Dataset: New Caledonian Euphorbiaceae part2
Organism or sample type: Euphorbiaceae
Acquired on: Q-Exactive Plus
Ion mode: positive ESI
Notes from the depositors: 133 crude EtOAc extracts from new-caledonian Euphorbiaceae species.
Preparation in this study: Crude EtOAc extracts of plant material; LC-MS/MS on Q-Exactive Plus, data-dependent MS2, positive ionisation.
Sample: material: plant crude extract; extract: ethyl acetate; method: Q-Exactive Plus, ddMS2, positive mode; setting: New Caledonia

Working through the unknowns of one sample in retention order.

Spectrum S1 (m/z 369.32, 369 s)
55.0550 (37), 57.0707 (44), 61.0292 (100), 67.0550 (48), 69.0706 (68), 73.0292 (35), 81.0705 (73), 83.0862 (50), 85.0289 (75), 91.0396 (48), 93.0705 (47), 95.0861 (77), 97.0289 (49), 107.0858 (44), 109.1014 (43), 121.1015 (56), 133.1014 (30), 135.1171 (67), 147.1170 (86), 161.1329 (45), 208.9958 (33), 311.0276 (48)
By mass alone: 161.1329 C12H17+, 147.1170 C11H15+, 109.1014 C8H13+, 107.0858 C8H11+, 97.0289 C5H5O2+, 95.0861 C7H11+, 93.0705 C7H9+, 91.0396 C3H7O3+, 85.0289 C4H5O2+, 83.0862 C6H11+, 81.0705 C6H9+, 73.0292 C3H5O2+, 69.0706 C5H9+, 67.0550 C5H7+.

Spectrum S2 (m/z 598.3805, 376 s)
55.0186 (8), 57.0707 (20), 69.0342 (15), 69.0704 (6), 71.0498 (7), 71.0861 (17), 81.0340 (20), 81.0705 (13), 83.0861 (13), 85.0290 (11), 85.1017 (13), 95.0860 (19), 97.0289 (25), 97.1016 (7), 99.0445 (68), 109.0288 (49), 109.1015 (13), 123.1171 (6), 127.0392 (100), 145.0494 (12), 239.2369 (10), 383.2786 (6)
By mass alone: 127.0392 C6H7O3+, 109.1015 C8H13+, 109.0288 C6H5O2+, 99.0445 C5H7O2+, 97.1016 C7H13+, 97.0289 C5H5O2+, 95.0860 C7H11+, 85.1017 C6H13+, 85.0290 C4H5O2+, 83.0861 C6H11+, 81.0705 C6H9+, 81.0340 C5H5O+, 71.0861 C5H11+, 71.0498 C4H7O+, 69.0704 C5H9+, 69.0342 C4H5O+, 55.0186 C3H3O+.

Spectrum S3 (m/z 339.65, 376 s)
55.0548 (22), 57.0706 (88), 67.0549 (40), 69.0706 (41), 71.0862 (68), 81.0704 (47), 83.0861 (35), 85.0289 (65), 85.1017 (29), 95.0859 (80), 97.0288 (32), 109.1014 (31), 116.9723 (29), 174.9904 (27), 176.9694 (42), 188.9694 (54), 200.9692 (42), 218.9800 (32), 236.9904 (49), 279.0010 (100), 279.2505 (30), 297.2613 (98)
By mass alone: 109.1014 C8H13+, 97.0288 C5H5O2+, 95.0859 C7H11+, 85.1017 C6H13+, 85.0289 C4H5O2+, 83.0861 C6H11+, 81.0704 C6H9+, 71.0862 C5H11+, 69.0706 C5H9+, 67.0549 C5H7+, 57.0706 C4H9+, 55.0548 C4H7+.

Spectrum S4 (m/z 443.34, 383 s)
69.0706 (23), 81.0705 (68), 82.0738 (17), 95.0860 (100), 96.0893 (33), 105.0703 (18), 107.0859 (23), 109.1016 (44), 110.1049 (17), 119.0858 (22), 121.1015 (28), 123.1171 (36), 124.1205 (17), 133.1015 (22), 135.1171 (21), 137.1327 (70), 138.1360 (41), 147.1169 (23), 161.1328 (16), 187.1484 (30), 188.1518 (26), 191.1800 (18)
By mass alone: 161.1328 C12H17+, 147.1169 C11H15+, 137.1327 C10H17+, 119.0858 C9H11+, 109.1016 C8H13+, 107.0859 C8H11+, 105.0703 C8H9+, 95.0860 C7H11+, 81.0705 C6H9+, 69.0706 C5H9+.

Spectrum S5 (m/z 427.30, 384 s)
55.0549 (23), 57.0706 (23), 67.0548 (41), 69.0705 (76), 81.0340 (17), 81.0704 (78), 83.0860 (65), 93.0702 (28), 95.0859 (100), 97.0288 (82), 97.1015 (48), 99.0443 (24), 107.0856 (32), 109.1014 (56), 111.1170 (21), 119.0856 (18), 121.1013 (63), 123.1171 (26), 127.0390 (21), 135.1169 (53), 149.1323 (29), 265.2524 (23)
By mass alone: 149.1323 C11H17+, 127.0390 C6H7O3+, 119.0856 C9H11+, 111.1170 C8H15+, 109.1014 C8H13+, 107.0856 C8H11+, 99.0443 C5H7O2+, 97.1015 C7H13+, 97.0288 C5H5O2+, 95.0859 C7H11+, 93.0702 C7H9+, 83.0860 C6H11+, 81.0704 C6H9+, 81.0340 C5H5O+, 69.0705 C5H9+, 67.0548 C5H7+, 57.0706 C4H9+, 55.0549 C4H7+.

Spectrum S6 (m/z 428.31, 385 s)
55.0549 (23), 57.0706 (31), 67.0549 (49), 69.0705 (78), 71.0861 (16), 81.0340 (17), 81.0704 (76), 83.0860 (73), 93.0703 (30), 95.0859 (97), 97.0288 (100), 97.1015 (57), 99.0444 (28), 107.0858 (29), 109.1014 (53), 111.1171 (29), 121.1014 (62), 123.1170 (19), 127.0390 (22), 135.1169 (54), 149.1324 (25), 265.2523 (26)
Ion formula probably C24H43O6+. What was isolated is the M+1 isotope of that ion.

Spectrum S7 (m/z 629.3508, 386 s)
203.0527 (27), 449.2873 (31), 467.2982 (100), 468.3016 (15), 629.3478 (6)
Not annotated.

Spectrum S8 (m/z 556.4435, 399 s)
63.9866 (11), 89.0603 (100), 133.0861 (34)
By mass alone: 89.0603 C4H9O2+. Commonly read as 89.0603 (polyethylene glycol unit), though other structures fit.

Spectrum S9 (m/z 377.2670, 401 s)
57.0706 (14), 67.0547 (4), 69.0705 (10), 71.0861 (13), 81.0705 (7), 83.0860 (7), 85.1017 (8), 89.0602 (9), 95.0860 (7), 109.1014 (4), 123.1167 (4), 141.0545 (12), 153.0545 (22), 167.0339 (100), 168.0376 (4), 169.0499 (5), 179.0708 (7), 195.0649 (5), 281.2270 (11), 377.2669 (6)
By mass alone: 169.0499 C8H9O4+, 95.0860 C7H11+, 89.0602 C4H9O2+, 85.1017 C6H13+, 83.0860 C6H11+, 81.0705 C6H9+, 71.0861 C5H11+, 69.0705 C5H9+, 57.0706 C4H9+.

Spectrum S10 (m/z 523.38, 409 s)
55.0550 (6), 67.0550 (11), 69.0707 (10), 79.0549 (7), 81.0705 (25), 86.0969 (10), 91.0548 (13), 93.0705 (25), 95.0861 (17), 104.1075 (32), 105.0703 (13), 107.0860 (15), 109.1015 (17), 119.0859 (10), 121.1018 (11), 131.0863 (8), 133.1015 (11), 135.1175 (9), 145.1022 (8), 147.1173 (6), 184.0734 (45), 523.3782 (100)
By mass alone: 147.1173 C11H15+, 131.0863 C10H11+, 119.0859 C9H11+, 109.1015 C8H13+, 107.0860 C8H11+, 105.0703 C8H9+, 104.1075 C5H14NO+, 95.0861 C7H11+, 93.0705 C7H9+, 91.0548 C7H7+, 86.0969 C5H12N+, 81.0705 C6H9+, 79.0549 C6H7+, 67.0550 C5H7+. Commonly read as 104.1075 (choline), 91.0548 (benzyl or tropylium), though other structures fit.

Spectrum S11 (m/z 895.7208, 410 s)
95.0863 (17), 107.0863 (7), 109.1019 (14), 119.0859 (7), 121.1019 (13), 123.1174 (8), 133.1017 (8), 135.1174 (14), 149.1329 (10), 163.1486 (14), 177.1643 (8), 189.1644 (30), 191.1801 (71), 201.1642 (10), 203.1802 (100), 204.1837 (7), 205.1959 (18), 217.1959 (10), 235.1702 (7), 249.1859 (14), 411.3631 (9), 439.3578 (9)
By mass alone: 163.1486 C12H19+, 149.1329 C11H17+, 119.0859 C9H11+, 109.1019 C8H13+, 107.0863 C8H11+, 95.0863 C7H11+.

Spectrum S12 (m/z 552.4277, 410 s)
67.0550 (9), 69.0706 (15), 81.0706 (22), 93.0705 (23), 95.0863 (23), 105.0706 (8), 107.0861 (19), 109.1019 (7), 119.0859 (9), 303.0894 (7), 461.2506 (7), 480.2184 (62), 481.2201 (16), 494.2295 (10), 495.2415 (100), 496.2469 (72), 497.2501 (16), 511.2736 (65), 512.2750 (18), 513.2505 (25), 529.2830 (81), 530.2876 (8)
By mass alone: 119.0859 C9H11+, 109.1019 C8H13+, 107.0861 C8H11+, 105.0706 C8H9+, 95.0863 C7H11+, 93.0705 C7H9+, 81.0706 C6H9+, 69.0706 C5H9+, 67.0550 C5H7+.

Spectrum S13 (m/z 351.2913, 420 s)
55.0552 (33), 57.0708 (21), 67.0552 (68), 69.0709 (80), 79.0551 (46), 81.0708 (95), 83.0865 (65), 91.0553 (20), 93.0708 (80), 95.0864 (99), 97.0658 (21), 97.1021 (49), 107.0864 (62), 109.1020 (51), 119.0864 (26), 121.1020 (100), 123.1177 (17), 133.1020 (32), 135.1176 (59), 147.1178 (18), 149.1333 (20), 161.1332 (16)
By mass alone: 161.1332 C12H17+, 149.1333 C11H17+, 119.0864 C9H11+, 109.1020 C8H13+.

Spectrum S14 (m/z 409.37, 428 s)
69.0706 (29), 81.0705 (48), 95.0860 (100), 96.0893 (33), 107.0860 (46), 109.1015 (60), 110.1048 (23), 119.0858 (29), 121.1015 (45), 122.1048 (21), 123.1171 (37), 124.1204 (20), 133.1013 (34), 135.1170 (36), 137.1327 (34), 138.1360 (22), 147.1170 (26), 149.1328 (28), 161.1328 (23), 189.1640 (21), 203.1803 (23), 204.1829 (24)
By mass alone: 161.1328 C12H17+, 149.1328 C11H17+, 147.1170 C11H15+, 137.1327 C10H17+, 119.0858 C9H11+, 109.1015 C8H13+, 107.0860 C8H11+, 95.0860 C7H11+, 81.0705 C6H9+, 69.0706 C5H9+.

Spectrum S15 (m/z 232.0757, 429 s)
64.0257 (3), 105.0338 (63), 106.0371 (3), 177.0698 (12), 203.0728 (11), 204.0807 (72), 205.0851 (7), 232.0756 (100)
No annotation.

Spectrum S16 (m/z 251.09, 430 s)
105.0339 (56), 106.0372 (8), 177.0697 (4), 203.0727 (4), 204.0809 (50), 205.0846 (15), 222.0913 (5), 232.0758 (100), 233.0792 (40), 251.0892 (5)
Tentatively 2-Cyano-3,3-diphenylacrylic acid, N#CC(C(=O)O)=C(c1ccccc1)c1ccccc1 (C16H11NO2, [M+H]+). What was isolated is the M+1 isotope of that ion.

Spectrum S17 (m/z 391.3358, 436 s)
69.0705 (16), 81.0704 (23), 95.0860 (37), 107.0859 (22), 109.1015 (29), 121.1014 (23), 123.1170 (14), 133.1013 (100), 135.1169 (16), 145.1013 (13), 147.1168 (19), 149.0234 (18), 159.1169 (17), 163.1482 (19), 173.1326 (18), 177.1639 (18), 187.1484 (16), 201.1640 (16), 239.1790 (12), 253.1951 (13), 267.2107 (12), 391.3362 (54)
By mass alone: 173.1326 C13H17+, 163.1482 C12H19+, 159.1169 C12H15+, 147.1168 C11H15+, 145.1013 C11H13+, 109.1015 C8H13+, 107.0859 C8H11+, 95.0860 C7H11+, 81.0704 C6H9+, 69.0705 C5H9+.

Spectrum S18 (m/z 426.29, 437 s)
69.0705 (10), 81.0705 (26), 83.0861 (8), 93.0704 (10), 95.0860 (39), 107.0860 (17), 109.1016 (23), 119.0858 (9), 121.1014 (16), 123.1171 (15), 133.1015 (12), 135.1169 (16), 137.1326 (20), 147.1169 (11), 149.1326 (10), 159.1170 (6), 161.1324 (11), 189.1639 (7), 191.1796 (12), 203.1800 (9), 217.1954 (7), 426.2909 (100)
By mass alone: 161.1324 C12H17+, 159.1170 C12H15+, 149.1326 C11H17+, 147.1169 C11H15+, 137.1326 C10H17+, 119.0858 C9H11+, 109.1016 C8H13+, 107.0860 C8H11+, 95.0860 C7H11+, 93.0704 C7H9+, 83.0861 C6H11+, 81.0705 C6H9+, 69.0705 C5H9+.

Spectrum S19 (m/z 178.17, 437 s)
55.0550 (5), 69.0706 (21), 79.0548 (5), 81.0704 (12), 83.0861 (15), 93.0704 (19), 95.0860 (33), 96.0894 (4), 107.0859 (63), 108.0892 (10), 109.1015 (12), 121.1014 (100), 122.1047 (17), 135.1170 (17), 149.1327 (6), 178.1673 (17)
By mass alone: 149.1327 C11H17+, 109.1015 C8H13+, 107.0859 C8H11+.

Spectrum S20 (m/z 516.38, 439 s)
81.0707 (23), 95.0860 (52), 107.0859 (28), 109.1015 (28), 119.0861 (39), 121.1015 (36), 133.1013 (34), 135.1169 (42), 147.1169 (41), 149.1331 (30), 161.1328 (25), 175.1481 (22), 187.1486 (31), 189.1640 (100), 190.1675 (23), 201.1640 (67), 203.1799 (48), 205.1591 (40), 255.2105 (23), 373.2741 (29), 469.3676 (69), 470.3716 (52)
By mass alone: 161.1328 C12H17+, 149.1331 C11H17+, 147.1169 C11H15+, 119.0861 C9H11+, 109.1015 C8H13+, 107.0859 C8H11+, 95.0860 C7H11+.

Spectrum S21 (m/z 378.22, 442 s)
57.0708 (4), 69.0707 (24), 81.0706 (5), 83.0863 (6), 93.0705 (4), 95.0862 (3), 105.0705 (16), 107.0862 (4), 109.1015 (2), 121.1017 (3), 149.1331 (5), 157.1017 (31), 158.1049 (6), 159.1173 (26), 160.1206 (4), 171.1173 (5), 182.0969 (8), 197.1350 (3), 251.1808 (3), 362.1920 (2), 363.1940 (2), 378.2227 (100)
By mass alone: 171.1173 C13H15+, 159.1173 C12H15+, 157.1017 C12H13+, 149.1331 C11H17+, 109.1015 C8H13+, 107.0862 C8H11+, 105.0705 C8H9+, 95.0862 C7H11+, 93.0705 C7H9+, 83.0863 C6H11+, 81.0706 C6H9+.

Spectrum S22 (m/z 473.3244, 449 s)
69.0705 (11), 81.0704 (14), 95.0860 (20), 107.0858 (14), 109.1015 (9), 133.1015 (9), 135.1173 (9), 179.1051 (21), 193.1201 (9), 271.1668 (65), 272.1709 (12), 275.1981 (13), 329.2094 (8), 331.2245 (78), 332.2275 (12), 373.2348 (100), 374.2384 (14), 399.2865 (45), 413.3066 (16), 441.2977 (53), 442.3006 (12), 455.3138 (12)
By mass alone: 109.1015 C8H13+, 107.0858 C8H11+, 95.0860 C7H11+, 81.0704 C6H9+, 69.0705 C5H9+.
